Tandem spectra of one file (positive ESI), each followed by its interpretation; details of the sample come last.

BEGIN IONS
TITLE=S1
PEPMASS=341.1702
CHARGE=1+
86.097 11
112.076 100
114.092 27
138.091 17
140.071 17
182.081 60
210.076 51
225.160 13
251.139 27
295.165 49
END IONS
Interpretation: Precursor loses CH2O2 to 295.165, C8H13NO5 to 138.091. Formula candidates: C16H25N2O6+ (score 0.88, explains 97%). The first would be C16H24N2O6 as [M+H]+. If C16H25N2O6+: peaks explained: 295.165 C15H23N2O4+, 251.139 C13H19N2O3+, 225.160 C12H21N2O2+, 210.076 C10H12NO4+, 182.081 C9H12NO3+, 140.071 C7H10NO2+, 138.091 C8H12NO+, 114.092 C6H12NO+, 112.076 C6H10NO+, 86.097 C5H12N+. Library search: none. RT 4.1 min.

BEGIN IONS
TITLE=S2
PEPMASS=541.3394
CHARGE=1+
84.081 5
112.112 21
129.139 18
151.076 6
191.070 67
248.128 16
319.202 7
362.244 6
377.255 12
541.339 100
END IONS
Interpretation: Likely formula C30H44N4O5 ([M+H]+, ion C30H45N4O5+). RT 3.7 min.
Peaks:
  541.339 = C30H45N4O5+ precursor
  377.255 = C20H33N4O3+
  362.244 = C20H32N3O3+
  319.202 = C18H27N2O3+
  248.128 = C14H18NO3+
  191.070 = C11H11O3+
  151.076 = C9H11O2+
  129.139 = C7H17N2+
  112.112 = C7H14N+
  84.081 = C5H10N+

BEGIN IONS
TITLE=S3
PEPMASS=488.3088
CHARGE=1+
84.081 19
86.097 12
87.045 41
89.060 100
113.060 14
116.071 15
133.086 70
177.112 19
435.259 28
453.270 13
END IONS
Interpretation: Formula candidates: C21H46NO11+ (score 0.55, explains 88%). If C21H46NO11+: peaks explained: 453.270 C21H41O10+, 435.259 C21H39O9+, 177.112 C8H17O4+, 133.086 C6H13O3+, 116.071 C5H10NO2+, 113.060 C6H9O2+, 89.060 C4H9O2+, 87.045 C4H7O2+, 86.097 C5H12N+, 84.081 C5H10N+. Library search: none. RT 4.4 min.

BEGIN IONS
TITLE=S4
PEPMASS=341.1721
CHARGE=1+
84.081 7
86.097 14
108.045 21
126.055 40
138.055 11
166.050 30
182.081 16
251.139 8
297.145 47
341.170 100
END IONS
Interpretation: Likely metal adduct ion. RT 3.2 min.

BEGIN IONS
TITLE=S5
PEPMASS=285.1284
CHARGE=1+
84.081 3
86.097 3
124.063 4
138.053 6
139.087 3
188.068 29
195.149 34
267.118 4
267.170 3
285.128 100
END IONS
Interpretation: Precursor loses H2O to 267.118. Small ions: 86.097 C5H12N+, 84.081 C5H10N+. No formula scored well. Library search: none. RT 3.2 min.

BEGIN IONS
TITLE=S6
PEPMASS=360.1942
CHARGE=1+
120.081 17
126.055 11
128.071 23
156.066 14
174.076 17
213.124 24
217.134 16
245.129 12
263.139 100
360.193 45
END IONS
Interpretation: [M+H]+ of C19H25N3O4; probably Pro-Pro-Phe, O=C(O)C(Cc1ccccc1)NC(=O)C1CCCN1C(=O)C1CCCN1 or a near isomer. Class: Polypeptides. RT 3.8 min.
Ranked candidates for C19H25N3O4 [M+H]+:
  0.75 Pro-Pro-Phe, O=C(O)C(Cc1ccccc1)NC(=O)C1CCCN1C(=O)C1CCCN1
  0.25 other
Peaks:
  360.193 = C19H26N3O4+ precursor
  263.139 = C14H19N2O3+ loss of C5H7NO
  245.129 = C14H17N2O2+
  217.134 = C13H17N2O+
  213.124 = C10H17N2O3+
  174.076 = C7H12NO4+
  156.066 = C7H10NO3+
  128.071 = C6H10NO2+
  126.055 = C6H8NO2+
  120.081 = C8H10N+

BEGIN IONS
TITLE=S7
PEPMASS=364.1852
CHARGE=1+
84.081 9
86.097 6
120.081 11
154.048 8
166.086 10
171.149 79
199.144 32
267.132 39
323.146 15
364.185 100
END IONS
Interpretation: Likely formula C16H27N3O5 ([M+Na]+, ion C16H27N3NaO5+). Another ion of the same compound would help confirm this. RT 3.8 min.
Peaks:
  364.185 = C16H27N3NaO5+ precursor
  323.146 = C13H22N3NaO5+•
  267.132 = C11H20N2NaO4+ loss of C5H7NO
  199.144 = C10H19N2O2+
  171.149 = C9H19N2O+
  166.086 = C9H12NO2+
  154.048 = C5H9NNaO3+
  120.081 = C8H10N+
  86.097 = C5H12N+
  84.081 = C5H10N+

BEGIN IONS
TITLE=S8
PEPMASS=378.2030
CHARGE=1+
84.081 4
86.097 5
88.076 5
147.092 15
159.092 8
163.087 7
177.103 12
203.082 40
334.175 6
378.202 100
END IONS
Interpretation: Tentative composition C19H28N3O5+. Another ion of the same compound would help confirm this. RT 3.8 min.
Peaks:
  378.202 = C19H28N3O5+ precursor
  334.175 = C17H24N3O4+ loss of C2H4O
  203.082 = C11H11N2O2+
  177.103 = C10H13N2O+
  163.087 = C9H11N2O+
  159.092 = C10H11N2+
  147.092 = C9H11N2+
  88.076 = C4H10NO+
  86.097 = C5H12N+
  84.081 = C5H10N+

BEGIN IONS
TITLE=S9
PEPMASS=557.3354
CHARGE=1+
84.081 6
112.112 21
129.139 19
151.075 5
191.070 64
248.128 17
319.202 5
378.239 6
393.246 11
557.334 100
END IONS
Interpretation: Tentative composition C30H45N4O6+. RT 3.7 min.
Peaks:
  557.334 = C30H45N4O6+ precursor
  393.246 = C29H31N+•
  378.239 = C20H32N3O4+
  319.202 = C18H27N2O3+
  248.128 = C14H18NO3+
  191.070 = C11H11O3+
  151.075 = C9H11O2+
  129.139 = C7H17N2+
  112.112 = C7H14N+
  84.081 = C5H10N+

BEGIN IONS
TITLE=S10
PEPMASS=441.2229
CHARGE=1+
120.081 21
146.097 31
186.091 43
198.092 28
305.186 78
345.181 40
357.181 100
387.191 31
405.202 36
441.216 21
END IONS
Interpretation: Likely formula C21H32N2O8 ([M+H]+, ion C21H33N2O8+). Class: Carboxylic acids and derivatives. RT 3.6 min.
Peaks:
  405.202 = C21H29N2O6+ loss of 2 H2O
  387.191 = C21H27N2O5+ loss of 3 H2O
  357.181 = C20H25N2O4+ loss of CH8O4
  345.181 = C19H25N2O4+ loss of C2H8O4
  305.186 = C17H25N2O3+
  198.092 = C13H12NO+
  186.091 = C12H12NO+
  146.097 = C10H12N+
  120.081 = C8H10N+

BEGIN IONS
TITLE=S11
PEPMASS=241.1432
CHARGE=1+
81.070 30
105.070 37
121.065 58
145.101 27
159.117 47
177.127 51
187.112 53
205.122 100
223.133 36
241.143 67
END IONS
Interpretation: Precursor loses H2O to 223.133, 2 H2O to 205.122, 3 H2O to 187.112, CH2O2 + H2O to 177.127. Small ions: 121.065 C8H9O+, 105.070 C8H9+, 81.070 C6H9+. No formula scored well. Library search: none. RT 4.3 min.

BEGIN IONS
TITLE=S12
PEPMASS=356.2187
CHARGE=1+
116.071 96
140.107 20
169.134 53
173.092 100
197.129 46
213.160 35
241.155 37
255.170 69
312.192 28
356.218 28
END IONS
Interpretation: Tentative composition C17H30N3O5+. RT 3.6 min.
Peaks:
  356.218 = C17H30N3O5+ precursor
  312.192 = C15H26N3O4+ loss of C2H4O
  255.170 = C13H23N2O3+
  241.155 = C12H21N2O3+
  213.160 = C11H21N2O2+
  197.129 = C10H17N2O2+
  173.092 = C7H13N2O3+
  169.134 = C9H17N2O+
  140.107 = C8H14NO+
  116.071 = C5H10NO2+

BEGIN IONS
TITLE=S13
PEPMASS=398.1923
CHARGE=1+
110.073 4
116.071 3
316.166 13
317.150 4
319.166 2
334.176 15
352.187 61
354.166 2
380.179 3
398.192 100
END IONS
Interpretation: Tentative composition C18H28N3O7+. RT 3.2 min.
Peaks:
  398.192 = C18H28N3O7+ precursor
  354.166 = C16H24N3O6+ loss of C2H4O
  352.187 = C17H26N3O5+ loss of CH2O2
  334.176 = C17H24N3O4+ loss of CH2O2 + H2O
  319.166 = C17H23N2O4+ loss of CH5NO3
  317.150 = C17H21N2O4+ loss of CH7NO3
  316.166 = C17H22N3O3+ loss of CH6O4
  116.071 = C5H10NO2+

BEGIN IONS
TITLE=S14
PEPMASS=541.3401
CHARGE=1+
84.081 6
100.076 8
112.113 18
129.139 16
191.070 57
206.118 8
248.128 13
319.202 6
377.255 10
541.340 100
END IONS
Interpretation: Likely formula C30H44N4O5 ([M+H]+, ion C30H45N4O5+). RT 4.0 min.
Peaks:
  541.340 = C30H45N4O5+ precursor
  377.255 = C20H33N4O3+
  319.202 = C18H27N2O3+
  248.128 = C14H18NO3+
  206.118 = C12H16NO2+
  191.070 = C11H11O3+
  129.139 = C7H17N2+
  112.113 = C7H14N+
  100.076 = C5H10NO+
  84.081 = C5H10N+

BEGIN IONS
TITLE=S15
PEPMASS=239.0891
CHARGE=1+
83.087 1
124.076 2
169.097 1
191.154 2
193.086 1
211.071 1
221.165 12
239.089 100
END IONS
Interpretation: Ion formula C10H16NaO5+; adduct and structure open. Another ion of the same compound would help confirm this. RT 3.8 min.

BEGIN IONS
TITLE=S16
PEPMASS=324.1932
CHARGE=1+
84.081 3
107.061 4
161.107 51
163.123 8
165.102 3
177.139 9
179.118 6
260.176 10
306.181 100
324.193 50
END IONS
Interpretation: Tentative composition C16H26N3O4+. A better scan would help confirm this. RT 3.2 min.
Peaks:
  324.193 = C16H26N3O4+ precursor
  306.181 = C16H24N3O3+ loss of H2O
  260.176 = C15H22N3O+ loss of CH2O2 + H2O
  179.118 = C10H15N2O+
  177.139 = C11H17N2+
  163.123 = C10H15N2+
  161.107 = C10H13N2+

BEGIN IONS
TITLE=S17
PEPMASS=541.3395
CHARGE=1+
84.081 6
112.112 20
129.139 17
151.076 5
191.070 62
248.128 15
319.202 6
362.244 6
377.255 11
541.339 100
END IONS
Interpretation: Likely formula C30H44N4O5 ([M+H]+, ion C30H45N4O5+). RT 3.6 min.
Peaks:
  541.339 = C30H45N4O5+ precursor
  377.255 = C20H33N4O3+
  362.244 = C20H32N3O3+
  319.202 = C18H27N2O3+
  248.128 = C14H18NO3+
  191.070 = C11H11O3+
  151.076 = C9H11O2+
  129.139 = C7H17N2+
  112.112 = C7H14N+
  84.081 = C5H10N+

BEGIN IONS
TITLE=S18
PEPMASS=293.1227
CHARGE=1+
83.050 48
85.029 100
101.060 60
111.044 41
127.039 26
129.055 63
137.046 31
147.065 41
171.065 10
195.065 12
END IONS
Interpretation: Tentative composition C12H21O8+. RT 4.3 min.
Peaks:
  195.065 = C10H11O4+ loss of C2H10O4
  171.065 = C8H11O4+
  147.065 = C6H11O4+
  129.055 = C6H9O3+
  127.039 = C6H7O3+
  111.044 = C6H7O2+
  101.060 = C5H9O2+
  85.029 = C4H5O2+
  83.050 = C5H7O+

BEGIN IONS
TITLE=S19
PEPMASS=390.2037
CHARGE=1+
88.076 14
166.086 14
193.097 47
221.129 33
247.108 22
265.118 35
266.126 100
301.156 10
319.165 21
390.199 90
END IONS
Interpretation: Small ions: 88.076 C4H10NO+. Formula candidates: C20H28N3O5+ (score 0.17, explains 97%). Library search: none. RT 4.2 min.

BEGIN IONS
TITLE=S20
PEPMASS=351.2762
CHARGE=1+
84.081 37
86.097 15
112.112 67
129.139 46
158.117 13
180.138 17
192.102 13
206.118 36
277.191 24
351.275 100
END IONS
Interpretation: Likely formula C19H34N4O2 ([M+H]+, ion C19H35N4O2+). RT 3.9 min.
Ranked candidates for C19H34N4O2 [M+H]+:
  0.45 NCCCNCCCCNCCCNC(=O)CCc1ccc(O)cc1
  0.06 NCCCNCCCCNCCCNC(=O)CCc1ccccc1O
  0.05 NCCCNCCCCNCCCNC(=O)CCc1cccc(O)c1
  0.44 other
Peaks:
  351.275 = C19H35N4O2+ precursor
  277.191 = C16H25N2O2+ loss of C3H10N2
  206.118 = C12H16NO2+
  192.102 = C11H14NO2+
  180.138 = C11H18NO+
  158.117 = C8H16NO2+
  129.139 = C7H17N2+
  112.112 = C7H14N+
  86.097 = C5H12N+
  84.081 = C5H10N+

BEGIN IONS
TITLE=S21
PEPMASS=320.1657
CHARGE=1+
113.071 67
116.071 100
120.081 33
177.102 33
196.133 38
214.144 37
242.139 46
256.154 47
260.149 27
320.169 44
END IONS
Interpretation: Tentative composition C13H26N3O4S+. A better scan would help confirm this. RT 3.3 min.
Peaks:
  256.154 = C13H22NO4+ loss of H4N2S
  242.139 = C12H20NO4+ loss of CH6N2S
  214.144 = C11H20NO3+
  196.133 = C11H18NO2+
  177.102 = C10H13N2O+
  120.081 = C8H10N+
  116.071 = C5H10NO2+
  113.071 = C5H9N2O+

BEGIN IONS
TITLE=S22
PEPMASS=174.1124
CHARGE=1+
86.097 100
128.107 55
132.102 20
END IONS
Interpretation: Tentatively N-acetyl-l-leucine, CC(=O)NC(CC(C)C)C(=O)O or a related isomer (C8H15NO3, [M+H]+). Class: Carboxylic acids and derivatives. RT 3.2 min.
Ranked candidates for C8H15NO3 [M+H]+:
  0.64 N-acetyl-l-leucine, CC(=O)NC(CC(C)C)C(=O)O
  0.06 N-Acetyl-allo-isoleucine, CCC(C)C(NC(C)=O)C(=O)O
  0.06 N-acetyl-d-norleucine, CCCCC(NC(C)=O)C(=O)O
  0.24 other
Peaks:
  132.102 = C6H14NO2+ loss of C2H2O
  128.107 = C7H14NO+ loss of CH2O2
  86.097 = C5H12N+ loss of C3H4O3

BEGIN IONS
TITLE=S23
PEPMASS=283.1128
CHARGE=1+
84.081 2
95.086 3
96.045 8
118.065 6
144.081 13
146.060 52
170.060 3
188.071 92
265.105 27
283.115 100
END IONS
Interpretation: Small ions: 144.081 C10H10N+, 118.065 C8H8N+, 96.045 C5H6NO+. No formula scored well. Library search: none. RT 3.3 min.

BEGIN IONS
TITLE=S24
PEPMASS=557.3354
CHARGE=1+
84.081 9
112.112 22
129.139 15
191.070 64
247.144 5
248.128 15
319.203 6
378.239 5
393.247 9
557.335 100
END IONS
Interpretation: Tentative composition C30H45N4O6+. RT 3.6 min.
Peaks:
  557.335 = C30H45N4O6+ precursor
  393.247 = C29H31N+•
  378.239 = C20H32N3O4+
  319.203 = C18H27N2O3+
  248.128 = C14H18NO3+
  247.144 = C14H19N2O2+
  191.070 = C11H11O3+
  129.139 = C7H17N2+
  112.112 = C7H14N+
  84.081 = C5H10N+

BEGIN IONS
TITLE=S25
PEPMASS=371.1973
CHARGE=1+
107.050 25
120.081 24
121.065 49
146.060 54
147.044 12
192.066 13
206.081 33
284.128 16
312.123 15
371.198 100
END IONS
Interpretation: Likely formula C21H27N2O4 ([M]+, ion C21H27N2O4+). Class: Carboxylic acids and derivatives. RT 3.7 min.
Ranked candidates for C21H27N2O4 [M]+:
  0.22 C[N+](C)(C)C(Cc1ccc(O)cc1)C(=O)NC(Cc1ccccc1)C(=O)O (in silico)
  0.78 other
Peaks:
  371.198 = C21H27N2O4+ precursor
  312.123 = C18H18NO4+ loss of C3H9N
  284.128 = C17H18NO3+ loss of C4H9NO
  206.081 = C11H12NO3+
  192.066 = C10H10NO3+
  147.044 = C9H7O2+
  146.060 = C9H8NO+
  121.065 = C8H9O+
  120.081 = C8H10N+
  107.050 = C7H7O+

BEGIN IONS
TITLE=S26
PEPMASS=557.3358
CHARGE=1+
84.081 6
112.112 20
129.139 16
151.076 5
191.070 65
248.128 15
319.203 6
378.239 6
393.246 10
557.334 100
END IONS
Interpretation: Tentative composition C30H45N4O6+. RT 3.3 min.
Peaks:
  557.334 = C30H45N4O6+ precursor
  393.246 = C29H31N+•
  378.239 = C20H32N3O4+
  319.203 = C18H27N2O3+
  248.128 = C14H18NO3+
  191.070 = C11H11O3+
  151.076 = C9H11O2+
  129.139 = C7H17N2+
  112.112 = C7H14N+
  84.081 = C5H10N+

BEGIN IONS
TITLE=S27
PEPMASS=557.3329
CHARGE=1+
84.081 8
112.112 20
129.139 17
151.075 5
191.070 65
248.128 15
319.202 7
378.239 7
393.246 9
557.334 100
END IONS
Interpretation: Tentative composition C30H45N4O6+. RT 3.6 min.
Peaks:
  557.334 = C30H45N4O6+ precursor
  393.246 = C29H31N+•
  378.239 = C20H32N3O4+
  319.202 = C18H27N2O3+
  248.128 = C14H18NO3+
  191.070 = C11H11O3+
  151.075 = C9H11O2+
  129.139 = C7H17N2+
  112.112 = C7H14N+
  84.081 = C5H10N+

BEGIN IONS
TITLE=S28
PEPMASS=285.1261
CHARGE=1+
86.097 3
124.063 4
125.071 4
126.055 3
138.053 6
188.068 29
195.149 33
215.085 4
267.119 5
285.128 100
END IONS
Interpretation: Small ions: 126.055 C6H8NO2+, 125.071 C6H9N2O+, 86.097 C5H12N+. No formula scored well. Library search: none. RT 3.2 min.

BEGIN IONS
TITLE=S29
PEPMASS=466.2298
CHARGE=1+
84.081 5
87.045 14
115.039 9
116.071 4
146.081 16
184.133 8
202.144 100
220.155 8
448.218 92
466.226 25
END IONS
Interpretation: Formula candidates: C20H36NO11+ (score 0.63, explains 90%). The first would be C20H35NO11 as [M+H]+. If C20H36NO11+: fragments: 448.218 C20H34NO10+, 220.155 C10H22NO4+, 202.144 C10H20NO3+, 184.133 C10H18NO2+, 146.081 C6H12NO3+, 116.071 C5H10NO2+, 115.039 C5H7O3+, 87.045 C4H7O2+, 84.081 C5H10N+. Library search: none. RT 3.2 min.

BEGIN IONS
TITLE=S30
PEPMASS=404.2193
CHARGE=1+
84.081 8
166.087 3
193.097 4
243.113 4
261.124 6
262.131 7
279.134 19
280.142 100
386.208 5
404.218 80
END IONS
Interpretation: Small ions: 84.081 C5H10N+. Formula candidates: C21H30N3O5+ (score 0.25, explains 92%). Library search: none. RT 4.2 min.

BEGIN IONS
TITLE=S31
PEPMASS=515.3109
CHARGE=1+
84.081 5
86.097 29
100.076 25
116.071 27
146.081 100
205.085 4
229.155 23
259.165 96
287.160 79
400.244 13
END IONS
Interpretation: Formula candidates: C29H43N2O6+ (score 0.54, explains 93%). If C29H43N2O6+: fragments: 287.160 C13H23N2O5+, 259.165 C12H23N2O4+, 229.155 C11H21N2O3+, 205.085 C12H13O3+, 146.081 C6H12NO3+, 116.071 C5H10NO2+, 100.076 C5H10NO+, 86.097 C5H12N+, 84.081 C5H10N+. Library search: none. RT 4.1 min.

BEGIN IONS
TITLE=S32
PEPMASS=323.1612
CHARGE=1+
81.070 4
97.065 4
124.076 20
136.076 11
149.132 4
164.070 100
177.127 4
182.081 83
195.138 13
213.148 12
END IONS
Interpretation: Tentative composition C16H23N2O5+. A better scan would help confirm this. RT 3.9 min.
Peaks:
  213.148 = C12H21O3+
  195.138 = C12H19O2+
  182.081 = C9H12NO3+
  164.070 = C9H10NO2+
  136.076 = C8H10NO+
  124.076 = C7H10NO+
  81.070 = C6H9+

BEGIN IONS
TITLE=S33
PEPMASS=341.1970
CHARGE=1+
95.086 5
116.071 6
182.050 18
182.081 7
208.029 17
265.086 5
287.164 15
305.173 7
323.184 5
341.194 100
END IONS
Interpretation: Likely metal adduct ion. RT 4.2 min.

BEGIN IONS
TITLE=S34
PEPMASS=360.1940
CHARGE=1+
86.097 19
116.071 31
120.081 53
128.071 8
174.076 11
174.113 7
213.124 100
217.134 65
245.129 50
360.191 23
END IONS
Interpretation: [M+H]+ of C19H25N3O4; probably Phe-Pro-Pro, NC(Cc1ccccc1)C(=O)N1CCCC1C(=O)N1CCCC1C(=O)O or a near isomer. Class: Polypeptides. RT 3.7 min.
Ranked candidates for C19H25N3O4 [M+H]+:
  0.76 Phe-Pro-Pro, NC(Cc1ccccc1)C(=O)N1CCCC1C(=O)N1CCCC1C(=O)O
  0.24 other
Peaks:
  360.191 = C19H26N3O4+ precursor
  245.129 = C14H17N2O2+
  217.134 = C13H17N2O+
  213.124 = C10H17N2O3+
  174.113 = C8H16NO3+
  174.076 = C7H12NO4+
  128.071 = C6H10NO2+
  120.081 = C8H10N+
  116.071 = C5H10NO2+
  86.097 = C5H12N+

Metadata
Species: Mus musculus
Instrument: Q Exactive
Study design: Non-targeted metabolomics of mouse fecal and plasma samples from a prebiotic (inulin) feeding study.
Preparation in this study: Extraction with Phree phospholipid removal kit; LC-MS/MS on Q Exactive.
Treatment: inulin prebiotic
Material: feces
Extract: Phree phospholipid removal kit
Dataset: Plasma and Fecal Samples
Tags: metabolomics, plasma
Accession: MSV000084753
